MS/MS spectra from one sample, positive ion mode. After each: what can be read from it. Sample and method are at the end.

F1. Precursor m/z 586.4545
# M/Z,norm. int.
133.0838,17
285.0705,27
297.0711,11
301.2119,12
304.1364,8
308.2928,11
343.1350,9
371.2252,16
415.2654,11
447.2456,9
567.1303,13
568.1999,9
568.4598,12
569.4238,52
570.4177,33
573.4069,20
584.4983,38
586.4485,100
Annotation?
Best ion formula, uncertain: C29H64NO10+. A better scan would help confirm this. RT 25.2 min.

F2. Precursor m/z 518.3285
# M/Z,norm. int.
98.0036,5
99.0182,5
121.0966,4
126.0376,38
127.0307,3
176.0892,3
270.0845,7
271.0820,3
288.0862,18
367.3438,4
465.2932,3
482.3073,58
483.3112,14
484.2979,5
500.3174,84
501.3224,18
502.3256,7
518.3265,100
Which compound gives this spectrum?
Likely formula C30H47NO4S ([M+H]+, ion C30H48NO4S+). Class: Steroids and steroid derivatives. (p = 0.89). RT 25.3 min.
Annotated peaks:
518.3265 C30H48NO4S+ precursor
500.3174 C30H46NO3S+ loss of H2O
482.3073 C30H44NO2S+ loss of 2 H2O
126.0376 C6H8NS+

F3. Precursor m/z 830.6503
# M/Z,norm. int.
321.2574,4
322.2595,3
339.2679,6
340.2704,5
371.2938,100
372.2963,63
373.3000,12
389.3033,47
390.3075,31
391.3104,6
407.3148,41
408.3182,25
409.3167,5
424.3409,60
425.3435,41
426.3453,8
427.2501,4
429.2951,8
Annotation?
Best ion formula, uncertain: C50H88NO8+. Another ion of the same compound would help confirm this. (p = 0.75). RT 25.3 min.
Annotated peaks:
429.2951 C27H41O4+
425.3435 C29H45O2+
424.3409 C25H46NO4+
407.3148 C25H43O4+
389.3033 C25H41O3+
371.2938 C25H39O2+
339.2679 C24H35O+

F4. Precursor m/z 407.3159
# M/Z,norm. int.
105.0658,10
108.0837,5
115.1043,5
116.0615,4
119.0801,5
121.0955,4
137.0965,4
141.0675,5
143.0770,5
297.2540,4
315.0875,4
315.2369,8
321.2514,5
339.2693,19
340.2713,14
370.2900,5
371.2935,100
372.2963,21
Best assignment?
Likely formula C25H42O4 ([M+H]+, ion C25H43O4+). (p = 0.80). RT 25.3 min.
Candidates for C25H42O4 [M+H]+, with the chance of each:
COC(=O)CCC(C)C1CCC2C3C(O)CC4CC(O)CCC4(C)C3CCC12C: 0.15
Methyl Deoxycholate, COC(=O)CCC(C)C1CCC2C3CCC4CC(O)CCC4(C)C3CC(O)C12C: 0.13
COC(=O)CCC(C)C1CCC2C3CC(O)C4CC(O)CCC4(C)C3CCC12C: 0.05
COC(=O)CCC(C)C1CCC2C3CCC4CC(O)CC(O)C4(C)C3CCC12C: 0.04
something else: 0.63
Annotated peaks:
371.2935 C25H39O2+ loss of 2 H2O
339.2693 C24H35O+ loss of CH8O3
141.0675 C11H9+
137.0965 C9H13O+

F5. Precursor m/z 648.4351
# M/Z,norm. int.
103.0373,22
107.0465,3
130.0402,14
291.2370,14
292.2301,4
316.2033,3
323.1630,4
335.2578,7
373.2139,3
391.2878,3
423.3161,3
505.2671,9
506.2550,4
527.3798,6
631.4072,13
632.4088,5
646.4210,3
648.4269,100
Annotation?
Best ion formula, uncertain: C33H62NO11+. The call may need more than this one scan. (p = 0.72). RT 25.5 min.
Annotated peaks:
631.4072 C33H59O11+ loss of NH3
527.3798 C26H55O10+
506.2550 C23H40NO11+
505.2671 C24H41O11+
335.2578 C21H35O3+
323.1630 C21H23O3+
316.2033 C23H26N+
103.0373 C4H7O3+

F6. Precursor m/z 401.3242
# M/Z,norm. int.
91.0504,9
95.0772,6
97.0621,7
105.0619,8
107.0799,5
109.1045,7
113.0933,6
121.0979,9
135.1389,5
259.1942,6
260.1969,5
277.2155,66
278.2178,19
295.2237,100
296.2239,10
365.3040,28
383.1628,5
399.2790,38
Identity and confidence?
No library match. Formula: undetermined. Neutral losses: 2 H2O to 365.3040. Fragments with one fitting formula: 107.0799 C3H11N2O2+. RT 25.5 min.

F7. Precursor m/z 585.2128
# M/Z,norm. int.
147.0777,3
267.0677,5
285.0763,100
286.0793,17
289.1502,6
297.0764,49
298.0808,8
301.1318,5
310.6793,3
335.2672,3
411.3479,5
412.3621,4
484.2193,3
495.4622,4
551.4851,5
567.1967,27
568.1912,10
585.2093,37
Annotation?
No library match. Candidate ion formulas, none certain: C22H37N2O16+, score 0.08. Neutral losses: H2O to 567.1967. RT 25.5 min.

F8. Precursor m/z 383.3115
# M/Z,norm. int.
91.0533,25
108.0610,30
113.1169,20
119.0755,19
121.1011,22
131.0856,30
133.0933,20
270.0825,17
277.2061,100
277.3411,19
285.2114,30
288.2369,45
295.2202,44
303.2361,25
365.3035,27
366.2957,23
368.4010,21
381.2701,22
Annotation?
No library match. Formula: undetermined. Fragments with one fitting formula: 131.0856 C10H11+, 121.1011 C9H13+. RT 25.7 min.

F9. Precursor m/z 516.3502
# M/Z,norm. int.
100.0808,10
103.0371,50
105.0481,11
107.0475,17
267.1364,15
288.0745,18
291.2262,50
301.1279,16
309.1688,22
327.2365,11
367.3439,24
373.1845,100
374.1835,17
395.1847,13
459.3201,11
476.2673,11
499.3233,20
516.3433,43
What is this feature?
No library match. Formula: undetermined. Neutral losses: NH3 to 499.3233. Fragments with one fitting formula: 103.0371 C4H7O3+. RT 25.7 min.

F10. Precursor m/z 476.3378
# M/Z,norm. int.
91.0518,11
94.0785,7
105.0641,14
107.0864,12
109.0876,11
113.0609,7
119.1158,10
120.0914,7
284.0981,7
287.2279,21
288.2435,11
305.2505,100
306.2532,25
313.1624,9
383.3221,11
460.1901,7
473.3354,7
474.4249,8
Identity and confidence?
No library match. Formula: undetermined. Fragments with one fitting formula: 119.1158 C5H15N2O+, 107.0864 C8H11+, 105.0641 C3H9N2O2+. RT 25.9 min.

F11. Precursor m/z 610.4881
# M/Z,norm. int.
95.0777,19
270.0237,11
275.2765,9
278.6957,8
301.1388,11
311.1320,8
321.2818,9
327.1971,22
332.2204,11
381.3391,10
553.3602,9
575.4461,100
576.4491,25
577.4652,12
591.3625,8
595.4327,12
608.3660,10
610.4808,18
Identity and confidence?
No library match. Formula: undetermined. Neutral losses: H2O + NH3 to 575.4461. RT 25.9 min.

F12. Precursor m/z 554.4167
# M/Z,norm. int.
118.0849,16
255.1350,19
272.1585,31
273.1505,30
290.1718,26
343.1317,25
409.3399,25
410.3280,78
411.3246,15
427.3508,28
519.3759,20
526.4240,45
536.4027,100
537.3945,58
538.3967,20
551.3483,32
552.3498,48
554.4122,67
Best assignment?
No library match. Candidate ion formulas, none certain: C28H61NO7P+, score 0.61. Top candidate: [M+H]+ of C28H60NO7P. If C28H61NO7P+: main product ions: 537.3945 C28H58O7P+, 536.4027 C28H59NO6P+, 526.4240 C27H61NO6P+, 519.3759 C28H56O6P+, 411.3246 C21H48O5P+, 409.3399 C22H50O4P+, 272.1585 C10H27NO5P+, 118.0849 C5H12NO2+. Neutral losses: H2O to 536.4027, H2O + NH3 to 519.3759. RT 26.3 min.

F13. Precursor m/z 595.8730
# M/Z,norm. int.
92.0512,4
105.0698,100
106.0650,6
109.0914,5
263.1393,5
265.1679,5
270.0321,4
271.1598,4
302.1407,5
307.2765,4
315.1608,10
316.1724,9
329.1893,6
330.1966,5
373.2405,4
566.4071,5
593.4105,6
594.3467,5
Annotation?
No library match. Formula: undetermined. Fragments with one fitting formula: 106.0650 C7H8N+, 105.0698 C8H9+. RT 26.3 min.

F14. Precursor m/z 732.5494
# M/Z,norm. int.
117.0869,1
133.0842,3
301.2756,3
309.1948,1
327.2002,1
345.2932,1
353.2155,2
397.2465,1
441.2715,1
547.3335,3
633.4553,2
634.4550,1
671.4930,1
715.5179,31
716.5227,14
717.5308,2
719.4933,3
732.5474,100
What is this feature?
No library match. Candidate ion formulas, none certain: C40H79NO8P+, score 0.18. Neutral losses: NH3 to 715.5179. RT 26.6 min.

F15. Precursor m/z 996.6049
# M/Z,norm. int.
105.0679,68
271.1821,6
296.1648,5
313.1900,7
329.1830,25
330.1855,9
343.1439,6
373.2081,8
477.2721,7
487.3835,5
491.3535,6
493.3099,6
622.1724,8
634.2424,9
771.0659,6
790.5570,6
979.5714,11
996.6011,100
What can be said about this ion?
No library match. Formula: undetermined. Neutral losses: NH3 to 979.5714. RT 26.7 min.

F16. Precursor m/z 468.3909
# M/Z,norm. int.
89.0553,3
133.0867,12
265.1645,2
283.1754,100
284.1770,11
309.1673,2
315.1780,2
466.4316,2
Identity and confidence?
Likely formula C24H50O7 ([M+NH4]+, ion C24H54NO7+). Class: Organooxygen compounds. (p = 0.75). RT 26.8 min.
Candidates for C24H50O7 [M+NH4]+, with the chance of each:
Hexaethylene glycol monododecyl ether, CCCCCCCCCCCCOCCOCCOCCOCCOCCOCCO: 0.38
CCCCCCCC(CCCC)OCCOCCOCCOCCOCCOCCO: 0.06
CC(C)CC(C)CC(CC(C)C)OCCOCCOCCOCCOCCOCCO: 0.04
CC(C)CC(C)CC(OCCOCCOCCOCCOCCOCCO)C(C)(C)C: 0.04
something else: 0.48
Annotated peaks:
283.1754 C12H27O7+

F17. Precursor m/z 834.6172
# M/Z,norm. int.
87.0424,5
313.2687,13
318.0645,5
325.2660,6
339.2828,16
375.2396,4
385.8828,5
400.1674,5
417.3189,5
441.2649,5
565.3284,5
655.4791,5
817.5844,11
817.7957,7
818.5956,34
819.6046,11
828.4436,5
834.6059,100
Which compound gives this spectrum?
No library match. Formula: undetermined. Neutral losses: NH3 to 817.5844. Fragments with one fitting formula: 87.0424 C4H7O2+. RT 26.9 min.

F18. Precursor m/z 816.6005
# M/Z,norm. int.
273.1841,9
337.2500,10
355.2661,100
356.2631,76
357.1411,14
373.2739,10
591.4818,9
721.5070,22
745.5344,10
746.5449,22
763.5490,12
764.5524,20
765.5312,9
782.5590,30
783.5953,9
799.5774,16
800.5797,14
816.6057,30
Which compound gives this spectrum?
Best ion formula, uncertain: C48H82NO9+. RT 26.9 min.

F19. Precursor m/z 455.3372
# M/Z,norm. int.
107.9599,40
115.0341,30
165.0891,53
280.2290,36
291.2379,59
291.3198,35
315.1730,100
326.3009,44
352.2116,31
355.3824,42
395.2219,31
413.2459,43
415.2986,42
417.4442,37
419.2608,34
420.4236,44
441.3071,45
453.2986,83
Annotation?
Best ion formula, uncertain: C26H47O6+. Another ion of the same compound would help confirm this. Some main peaks are unassigned, so the spectrum may be mixed. RT 27.1 min.

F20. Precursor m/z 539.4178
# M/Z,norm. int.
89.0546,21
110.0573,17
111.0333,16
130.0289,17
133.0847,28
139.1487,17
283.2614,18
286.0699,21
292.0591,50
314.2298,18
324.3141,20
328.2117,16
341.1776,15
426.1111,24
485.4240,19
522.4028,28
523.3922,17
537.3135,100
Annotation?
Best ion formula, uncertain: C28H59O9+. Another ion of the same compound would help confirm this. Some main peaks are unassigned, so the spectrum may be mixed. RT 27.1 min.

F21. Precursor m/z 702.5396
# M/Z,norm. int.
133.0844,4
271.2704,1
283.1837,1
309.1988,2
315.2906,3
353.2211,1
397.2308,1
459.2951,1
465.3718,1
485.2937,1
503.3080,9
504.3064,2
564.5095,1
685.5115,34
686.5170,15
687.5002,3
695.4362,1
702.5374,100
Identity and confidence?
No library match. Candidate ion formulas, none certain: C41H72N3O6+, score 0.34. Neutral losses: NH3 to 685.5115. RT 27.2 min.

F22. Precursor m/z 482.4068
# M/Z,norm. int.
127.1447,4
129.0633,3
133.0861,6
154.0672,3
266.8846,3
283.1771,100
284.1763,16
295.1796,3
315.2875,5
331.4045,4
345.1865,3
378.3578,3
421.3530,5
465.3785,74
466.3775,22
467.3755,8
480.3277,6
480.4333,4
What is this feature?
Best ion formula, uncertain: C25H56NO7+. The call may need more than this one scan. RT 27.3 min.

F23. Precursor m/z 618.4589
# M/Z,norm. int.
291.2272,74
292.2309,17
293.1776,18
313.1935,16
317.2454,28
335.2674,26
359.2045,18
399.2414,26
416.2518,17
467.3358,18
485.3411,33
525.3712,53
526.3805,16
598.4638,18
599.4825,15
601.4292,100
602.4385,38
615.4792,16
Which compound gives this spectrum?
Best ion formula, uncertain: C33H64NO9+. A better scan would help confirm this. (p = 0.80). RT 27.7 min.
Annotated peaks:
601.4292 C33H61O9+ loss of NH3
525.3712 C30H53O7+ loss of C3H11NO2
485.3411 C27H49O7+
359.2045 C18H31O7+
317.2454 C21H33O2+
313.1935 C24H25+

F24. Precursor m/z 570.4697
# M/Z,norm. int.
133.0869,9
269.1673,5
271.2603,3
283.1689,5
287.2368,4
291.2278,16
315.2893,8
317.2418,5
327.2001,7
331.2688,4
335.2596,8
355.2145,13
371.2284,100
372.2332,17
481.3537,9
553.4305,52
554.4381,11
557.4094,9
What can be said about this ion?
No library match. Candidate ion formulas, none certain: C33H64NO6+, score 0.18. RT 28.2 min.

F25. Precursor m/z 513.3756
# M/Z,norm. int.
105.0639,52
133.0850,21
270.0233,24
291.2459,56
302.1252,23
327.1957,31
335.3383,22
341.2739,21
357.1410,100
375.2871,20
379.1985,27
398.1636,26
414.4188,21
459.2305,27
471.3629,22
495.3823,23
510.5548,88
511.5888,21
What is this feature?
Best ion formula, uncertain: C29H53O7+. Another ion of the same compound would help confirm this. Some main peaks are unassigned, so the spectrum may be mixed. RT 28.2 min.

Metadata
Species: Bacteria (unidentified marine isolate)
Mass spectrometer: micrOTOF-Q II
Insecticidal activity class: B
Material: bacterial culture extract
Extract: ethyl acetate
Medium: A1 liquid medium
Method: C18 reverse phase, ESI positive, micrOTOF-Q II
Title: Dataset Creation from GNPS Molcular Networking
